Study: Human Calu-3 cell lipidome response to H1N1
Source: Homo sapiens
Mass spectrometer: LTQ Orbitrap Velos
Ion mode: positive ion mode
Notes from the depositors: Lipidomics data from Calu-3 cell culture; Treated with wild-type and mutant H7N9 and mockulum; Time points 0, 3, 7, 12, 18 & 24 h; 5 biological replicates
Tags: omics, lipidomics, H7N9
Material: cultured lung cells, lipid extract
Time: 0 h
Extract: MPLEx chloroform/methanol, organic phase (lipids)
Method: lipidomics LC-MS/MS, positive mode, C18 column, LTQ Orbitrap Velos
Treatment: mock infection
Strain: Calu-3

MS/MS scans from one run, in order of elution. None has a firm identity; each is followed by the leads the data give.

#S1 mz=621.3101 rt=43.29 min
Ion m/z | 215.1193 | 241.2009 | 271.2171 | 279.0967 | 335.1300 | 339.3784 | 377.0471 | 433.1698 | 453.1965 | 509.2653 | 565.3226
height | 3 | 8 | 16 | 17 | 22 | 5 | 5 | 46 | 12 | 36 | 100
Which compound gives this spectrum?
Ion C33H51O7P2+, likely [M+H]+ of C33H50O7P2; structure open. Likely class: Benzene and substituted derivatives. A better scan would help confirm this.
Peaks:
m/z 565.3226 C31H51O5P2+ (C2O2 lost)
m/z 453.1965 C23H35O5P2+
m/z 433.1698 C23H31O4P2+
Structure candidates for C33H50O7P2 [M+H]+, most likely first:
CC(C)(C)c1ccc(OP2OCC3(CO2)COP(=O)(Oc2ccc(C(C)(C)C)cc2C(C)(C)C)OC3)c(C(C)(C)C)c1, p=0.29
CC(C)(C)c1ccc(OP2(=O)OCC3(CO2)COP(=O)(c2ccc(C(C)(C)C)cc2C(C)(C)C)OC3)c(C(C)(C)C)c1 (in silico), p=0.03
other, p=0.68

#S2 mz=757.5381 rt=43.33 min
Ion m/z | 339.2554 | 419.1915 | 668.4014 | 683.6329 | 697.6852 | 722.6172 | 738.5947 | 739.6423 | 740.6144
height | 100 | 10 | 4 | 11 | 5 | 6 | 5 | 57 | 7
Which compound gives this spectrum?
Ion formula probably C42H78O9P+. A better scan would help confirm this.

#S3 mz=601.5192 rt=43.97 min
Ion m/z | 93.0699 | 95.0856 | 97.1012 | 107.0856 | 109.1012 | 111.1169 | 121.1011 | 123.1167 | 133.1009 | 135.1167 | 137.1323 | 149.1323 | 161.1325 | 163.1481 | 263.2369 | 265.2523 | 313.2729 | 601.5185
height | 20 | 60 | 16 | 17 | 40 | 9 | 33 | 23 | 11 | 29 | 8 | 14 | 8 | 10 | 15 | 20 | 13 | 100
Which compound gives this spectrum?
Ion C39H69O4+, likely [M+H-H2O]+ of C39H70O5; structure open.
Peaks:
m/z 601.5185 precursor
m/z 313.2729 C19H37O3+
m/z 265.2523 C18H33O+
m/z 263.2369 C18H31O+
m/z 163.1481 C12H19+
m/z 161.1325 C12H17+
m/z 149.1323 C11H17+
m/z 137.1323 C10H17+
m/z 135.1167 C10H15+
m/z 133.1009 C10H13+
m/z 123.1167 C9H15+
m/z 121.1011 C9H13+
m/z 111.1169 C8H15+
m/z 109.1012 C8H13+
m/z 107.0856 C8H11+
m/z 97.1012 C7H13+
m/z 95.0856 C7H11+
m/z 93.0699 C7H9+

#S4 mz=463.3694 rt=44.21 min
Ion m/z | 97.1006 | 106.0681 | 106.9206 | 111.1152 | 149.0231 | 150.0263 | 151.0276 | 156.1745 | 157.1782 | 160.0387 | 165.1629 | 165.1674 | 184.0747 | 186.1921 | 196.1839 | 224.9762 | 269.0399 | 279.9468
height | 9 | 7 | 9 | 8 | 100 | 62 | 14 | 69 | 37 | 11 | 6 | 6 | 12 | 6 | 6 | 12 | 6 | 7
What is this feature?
By mass alone: 156.1745 C10H22N+, 97.1006 C7H13+.

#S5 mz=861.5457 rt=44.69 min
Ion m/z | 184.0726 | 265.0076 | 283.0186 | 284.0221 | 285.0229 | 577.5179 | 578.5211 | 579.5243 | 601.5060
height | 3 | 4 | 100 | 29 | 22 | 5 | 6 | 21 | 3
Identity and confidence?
Tentatively the lipid PI 34:0 (C43H83O13P, [M+Na]+).
Peaks:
m/z 283.0186 C6H13NaO9P+

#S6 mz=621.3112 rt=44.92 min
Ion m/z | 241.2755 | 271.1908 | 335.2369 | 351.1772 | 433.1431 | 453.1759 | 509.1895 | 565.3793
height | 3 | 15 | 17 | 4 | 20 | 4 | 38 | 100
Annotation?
Composition C33H51O7P2+; not identified further. A better scan would help confirm this.

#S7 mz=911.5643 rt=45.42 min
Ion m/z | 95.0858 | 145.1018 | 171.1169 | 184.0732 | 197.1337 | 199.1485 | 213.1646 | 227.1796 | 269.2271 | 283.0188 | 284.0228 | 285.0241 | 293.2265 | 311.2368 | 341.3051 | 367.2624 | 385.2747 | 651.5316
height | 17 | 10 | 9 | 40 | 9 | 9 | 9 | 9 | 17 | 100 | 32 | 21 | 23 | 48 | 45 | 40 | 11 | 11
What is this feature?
By mass alone: 171.1169 C13H15+, 145.1018 C11H13+, 95.0858 C7H11+.

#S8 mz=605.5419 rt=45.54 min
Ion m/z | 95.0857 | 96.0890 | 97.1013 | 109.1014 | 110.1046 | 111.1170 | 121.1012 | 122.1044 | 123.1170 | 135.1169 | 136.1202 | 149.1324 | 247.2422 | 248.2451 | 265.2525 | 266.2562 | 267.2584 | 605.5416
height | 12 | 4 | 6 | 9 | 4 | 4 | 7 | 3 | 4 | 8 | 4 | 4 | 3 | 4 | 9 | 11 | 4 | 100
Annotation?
By mass alone: 149.1324 C11H17+, 135.1169 C10H15+, 123.1170 C9H15+, 121.1012 C9H13+, 111.1170 C8H15+, 109.1014 C8H13+, 97.1013 C7H13+, 95.0857 C7H11+.

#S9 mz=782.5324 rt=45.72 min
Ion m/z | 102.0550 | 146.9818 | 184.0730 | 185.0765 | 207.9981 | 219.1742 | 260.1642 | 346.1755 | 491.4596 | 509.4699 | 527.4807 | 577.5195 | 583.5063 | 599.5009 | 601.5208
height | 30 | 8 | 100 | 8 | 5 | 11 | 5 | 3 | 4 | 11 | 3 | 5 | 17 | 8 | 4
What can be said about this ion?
Ion formula probably C43H77NO9P+.
Peaks:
m/z 583.5063 C39H67O3+
m/z 577.5195 C37H69O4+
m/z 509.4699 C36H61O+
m/z 260.1642 C16H22NO2+
m/z 219.1742 C15H23O+
m/z 184.0730 C5H15NO4P+
m/z 102.0550 C4H8NO2+

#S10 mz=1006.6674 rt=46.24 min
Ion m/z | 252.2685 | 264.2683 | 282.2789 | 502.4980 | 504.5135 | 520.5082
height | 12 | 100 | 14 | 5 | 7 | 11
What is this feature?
Tentatively iGb3Cer d18:1/16:0, CCCCCCCCCCCCCC=CC(O)C(COC1OC(CO)C(OC2OC(CO)C(O)C(OC3OC(CO)C(O)C(O)C3O)C2O)C(O)C1O)NC(=O)CCCCCCCCCCCCCCC or a related isomer (C52H97NO18, [M+H-H2O]+). Likely class: Sphingolipids.
Peaks:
m/z 504.5135 C34H66NO+
m/z 502.4980 C34H64NO+
m/z 282.2789 C18H36NO+
m/z 264.2683 C18H34N+
m/z 252.2685 C17H34N+
Structure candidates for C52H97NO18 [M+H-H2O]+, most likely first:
CCCCCCCCCCCCCC=CC(O)C(COC1OC(CO)C(OC2OC(CO)C(OC3OC(CO)C(O)C(O)C3O)C(O)C2O)C(O)C1O)NC(=O)CCCCCCCCCCCCCCC, p=0.24
iGb3Cer d18:1/16:0, CCCCCCCCCCCCCC=CC(O)C(COC1OC(CO)C(OC2OC(CO)C(O)C(OC3OC(CO)C(O)C(O)C3O)C2O)C(O)C1O)NC(=O)CCCCCCCCCCCCCCC, p=0.06
CCCCCCCCCCCCCC=CC(O)C(COC1OC(COC2OC(COC3OC(CO)C(O)C(O)C3O)C(O)C(O)C2O)C(O)C(O)C1O)NC(=O)CCCCCCCCCCCCCCC, p=0.04
other, p=0.66

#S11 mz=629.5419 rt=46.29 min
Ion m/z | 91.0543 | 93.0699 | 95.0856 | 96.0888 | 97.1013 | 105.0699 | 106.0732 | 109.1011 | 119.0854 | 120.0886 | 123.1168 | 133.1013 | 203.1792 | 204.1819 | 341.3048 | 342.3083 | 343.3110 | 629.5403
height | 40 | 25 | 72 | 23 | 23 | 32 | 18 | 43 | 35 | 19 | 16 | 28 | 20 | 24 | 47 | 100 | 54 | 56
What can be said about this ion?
Ion formula probably C41H71O4+. Likely class: Glycerolipids. The selected precursor is its M+2 isotope peak.

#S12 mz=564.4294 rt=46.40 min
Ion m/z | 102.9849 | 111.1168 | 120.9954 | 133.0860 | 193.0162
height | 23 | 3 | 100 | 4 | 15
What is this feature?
Ion C30H62NO6S+, likely [M+NH4]+ of C30H58O6S; structure open.
Peaks:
m/z 193.0162 C6H9O5S+
m/z 120.9954 C3H5O3S+
m/z 102.9849 C3H3O2S+
Structure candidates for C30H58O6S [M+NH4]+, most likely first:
Propanoic acid, 3,3'-sulfonylbis-, didodecyl ester, CCCCCCCCCCCCOC(=O)CCS(=O)(=O)CCC(=O)OCCCCCCCCCCCC, p=0.46
other, p=0.54

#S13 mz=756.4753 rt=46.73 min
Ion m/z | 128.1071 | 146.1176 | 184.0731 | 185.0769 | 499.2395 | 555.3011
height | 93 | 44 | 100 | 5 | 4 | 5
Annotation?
By mass alone: 146.1176 C7H16NO2+, 128.1071 C7H14NO+.

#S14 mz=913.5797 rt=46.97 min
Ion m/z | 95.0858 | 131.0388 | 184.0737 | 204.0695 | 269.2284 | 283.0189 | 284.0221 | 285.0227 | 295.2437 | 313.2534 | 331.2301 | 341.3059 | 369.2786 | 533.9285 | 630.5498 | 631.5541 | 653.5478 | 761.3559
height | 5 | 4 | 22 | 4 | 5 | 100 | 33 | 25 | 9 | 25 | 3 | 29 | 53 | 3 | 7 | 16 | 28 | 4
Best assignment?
Ion formula probably C49H86O13P+.
Peaks:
m/z 631.5541 C37H75O7+
m/z 369.2786 C25H37O2+
m/z 341.3059 C21H41O3+
m/z 313.2534 C22H33O+
m/z 184.0737 C9H12O4+•
m/z 95.0858 C7H11+

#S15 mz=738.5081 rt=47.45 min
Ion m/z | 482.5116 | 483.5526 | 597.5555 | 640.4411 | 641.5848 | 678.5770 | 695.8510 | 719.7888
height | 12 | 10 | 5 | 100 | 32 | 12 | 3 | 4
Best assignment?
Composition C41H73NO8P+; not identified further. A better scan would help confirm this.

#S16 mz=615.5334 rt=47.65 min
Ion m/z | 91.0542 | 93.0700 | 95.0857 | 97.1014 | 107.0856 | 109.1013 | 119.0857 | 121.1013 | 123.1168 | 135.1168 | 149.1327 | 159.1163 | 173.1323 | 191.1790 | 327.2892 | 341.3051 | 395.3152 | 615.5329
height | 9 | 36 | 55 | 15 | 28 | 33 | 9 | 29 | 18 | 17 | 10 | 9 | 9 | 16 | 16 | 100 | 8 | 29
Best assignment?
Ion formula probably C40H71O4+. Likely class: Glycerolipids.
Peaks:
m/z 615.5329 precursor
m/z 395.3152 C24H43O4+
m/z 341.3051 C21H41O3+
m/z 327.2892 C20H39O3+
m/z 191.1790 C14H23+
m/z 173.1323 C13H17+
m/z 159.1163 C12H15+
m/z 149.1327 C11H17+
m/z 135.1168 C10H15+
m/z 123.1168 C9H15+
m/z 121.1013 C9H13+
m/z 119.0857 C9H11+
m/z 109.1013 C8H13+
m/z 107.0856 C8H11+
m/z 97.1014 C7H13+
m/z 95.0857 C7H11+
m/z 93.0700 C7H9+
m/z 91.0542 C7H7+

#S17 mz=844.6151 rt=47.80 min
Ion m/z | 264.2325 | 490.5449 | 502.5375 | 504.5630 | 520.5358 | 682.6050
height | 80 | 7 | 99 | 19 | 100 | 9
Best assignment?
Ion formula probably C46H86NO12+. A better scan would help confirm this.

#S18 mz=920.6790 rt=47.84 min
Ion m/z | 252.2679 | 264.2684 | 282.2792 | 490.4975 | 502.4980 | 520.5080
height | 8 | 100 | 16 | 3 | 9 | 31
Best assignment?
Ion C48H94N3O13+, likely [M+NH4]+ of C48H90N2O13; structure open.
Peaks:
m/z 520.5080 C34H66NO2+
m/z 502.4980 C34H64NO+
m/z 282.2792 C18H36NO+
m/z 264.2684 C18H34N+
m/z 252.2679 C17H34N+
Structure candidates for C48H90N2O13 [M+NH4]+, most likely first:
CCCCCCCCCCCCCC=CC(O)C(COC1OC(CO)C(OC2OC(CO)C(O)C(O)C2NC(C)=O)C(O)C1O)NC(=O)CCCCCCCCCCCCCCC (in silico), p=0.09
CCCCCCCCCCCCCC=CC(O)C(COC1OC(CO)C(OC2OC(CO)C(O)C(O)C2O)C(O)C1NC(C)=O)NC(=O)CCCCCCCCCCCCCCC, p=0.03
other, p=0.88

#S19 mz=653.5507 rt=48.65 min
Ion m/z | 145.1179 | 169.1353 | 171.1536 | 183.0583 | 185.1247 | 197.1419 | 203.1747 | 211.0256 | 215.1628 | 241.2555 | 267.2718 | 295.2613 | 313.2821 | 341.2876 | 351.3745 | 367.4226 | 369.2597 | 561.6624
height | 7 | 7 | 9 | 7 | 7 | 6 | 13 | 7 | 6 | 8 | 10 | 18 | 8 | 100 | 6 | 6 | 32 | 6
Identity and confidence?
Composition C43H73O4+; not identified further. A better scan would help confirm this. Some main peaks are unassigned, so the spectrum may be mixed.

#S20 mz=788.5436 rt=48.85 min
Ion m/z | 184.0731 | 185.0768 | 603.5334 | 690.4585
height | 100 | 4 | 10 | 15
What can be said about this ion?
Ion C42H79NO10P+, likely [M+H]+ of C42H78NO10P; structure open. Likely class: Glycerophospholipids. A better scan would help confirm this.
Peaks:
m/z 603.5334 C39H71O4+
m/z 184.0731 C5H15NO4P+

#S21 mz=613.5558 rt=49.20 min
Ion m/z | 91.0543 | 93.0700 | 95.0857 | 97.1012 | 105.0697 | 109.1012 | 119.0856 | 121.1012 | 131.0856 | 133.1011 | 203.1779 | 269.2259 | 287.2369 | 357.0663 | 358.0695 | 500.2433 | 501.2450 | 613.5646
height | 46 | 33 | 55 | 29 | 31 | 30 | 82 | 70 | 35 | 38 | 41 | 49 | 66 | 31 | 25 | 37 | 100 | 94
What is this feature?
Ion formula probably C41H73O3+.
Peaks:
m/z 287.2369 C20H31O+
m/z 269.2259 C20H29+
m/z 133.1011 C10H13+
m/z 131.0856 C10H11+
m/z 121.1012 C9H13+
m/z 119.0856 C9H11+
m/z 109.1012 C8H13+
m/z 105.0697 C8H9+
m/z 97.1012 C7H13+
m/z 95.0857 C7H11+
m/z 93.0700 C7H9+
m/z 91.0543 C7H7+
Structure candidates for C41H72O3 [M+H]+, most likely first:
CCCCCC=CCC=CCC=CCC=CCCCC(=O)OC(=O)CCCCCCCCCCCCCCCCCCCC (in silico), p=0.09
CCCCCC=CCC=CCC=CCC=CCCCC(=O)OCC(=O)CCCCCCCCCCCCCCCCCCC (in silico), p=0.03
CCCCCC=CCC=CCC=CCC=CCCCC(=O)OCCCCCCCCCCCCCCCCCCCCC=O (in silico), p=0.03
other, p=0.85

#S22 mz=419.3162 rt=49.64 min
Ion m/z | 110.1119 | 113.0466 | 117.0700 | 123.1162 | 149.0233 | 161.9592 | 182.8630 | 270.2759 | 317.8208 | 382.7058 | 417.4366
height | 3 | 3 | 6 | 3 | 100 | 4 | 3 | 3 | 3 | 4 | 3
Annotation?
Ion C26H43O4+, likely [M+H]+ of C26H42O4; structure open. Likely class: Benzene and substituted derivatives.
Peaks:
m/z 149.0233 C8H5O3+
m/z 117.0700 C9H9+
Structure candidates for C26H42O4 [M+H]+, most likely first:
Diisononyl phthalate, CC(C)CCCCCCOC(=O)c1ccccc1C(=O)OCCCCCCC(C)C, p=0.13
Octyl decyl phthalate, CCCCCCCCCCOC(=O)c1ccccc1C(=O)OCCCCCCCC, p=0.06
2-O-(5-methylhexyl) 1-O-undecyl benzene-1,2-dicarboxylate, CCCCCCCCCCCOC(=O)c1ccccc1C(=O)OCCCCC(C)C, p=0.05
1-O-dodecyl 2-O-(4-methylpentyl) benzene-1,2-dicarboxylate, CCCCCCCCCCCCOC(=O)c1ccccc1C(=O)OCCCC(C)C, p=0.05
Dinonyl phthalate, CCCCCCCCCOC(=O)c1ccccc1C(=O)OCCCCCCCCC, p=0.04
other, p=0.67

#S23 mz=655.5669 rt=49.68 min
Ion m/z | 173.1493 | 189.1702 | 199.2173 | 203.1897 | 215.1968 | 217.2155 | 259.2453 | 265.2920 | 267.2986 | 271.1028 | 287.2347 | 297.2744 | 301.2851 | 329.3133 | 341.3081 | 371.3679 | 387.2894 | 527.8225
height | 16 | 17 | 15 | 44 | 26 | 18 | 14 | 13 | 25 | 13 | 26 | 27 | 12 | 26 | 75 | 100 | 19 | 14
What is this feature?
Ion formula probably C43H75O4+.

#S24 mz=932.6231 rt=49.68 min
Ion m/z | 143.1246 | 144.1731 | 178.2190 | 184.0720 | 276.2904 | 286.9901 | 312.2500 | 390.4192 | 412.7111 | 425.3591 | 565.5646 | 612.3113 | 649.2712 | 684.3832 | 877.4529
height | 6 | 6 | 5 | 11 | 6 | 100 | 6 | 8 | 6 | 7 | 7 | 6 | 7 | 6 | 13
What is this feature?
Likely the lipid PI 40:4 (C49H87O13P, [M+NH4]+).

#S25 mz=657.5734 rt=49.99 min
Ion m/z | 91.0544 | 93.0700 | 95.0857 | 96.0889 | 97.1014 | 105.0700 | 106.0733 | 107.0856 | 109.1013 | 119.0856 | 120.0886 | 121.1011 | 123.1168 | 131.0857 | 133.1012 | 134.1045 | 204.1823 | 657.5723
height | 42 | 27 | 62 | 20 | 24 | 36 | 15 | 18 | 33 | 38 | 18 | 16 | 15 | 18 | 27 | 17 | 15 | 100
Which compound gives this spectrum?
Ion formula probably C43H75O4+.
